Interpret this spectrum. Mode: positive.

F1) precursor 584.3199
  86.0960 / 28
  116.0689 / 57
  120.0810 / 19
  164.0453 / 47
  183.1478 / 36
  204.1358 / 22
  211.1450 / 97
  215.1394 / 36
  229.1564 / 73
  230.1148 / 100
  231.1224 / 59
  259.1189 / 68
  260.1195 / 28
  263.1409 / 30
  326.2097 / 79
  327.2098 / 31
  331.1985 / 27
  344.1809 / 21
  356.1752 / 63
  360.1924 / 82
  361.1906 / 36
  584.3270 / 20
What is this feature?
By mass alone: 120.0810 C8H10N+, 116.0689 C5H10NO2+, 86.0960 C5H12N+. Formula: undetermined. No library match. RT 3.1 min.

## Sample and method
Source given for the study: Escherichia coli
MS platform: maXis 4G
Medium: tryptic soy broth
Material: culture supernatant
Extract: solid-phase extraction, methanol eluate
Study: AMG Bloom Attack
Repository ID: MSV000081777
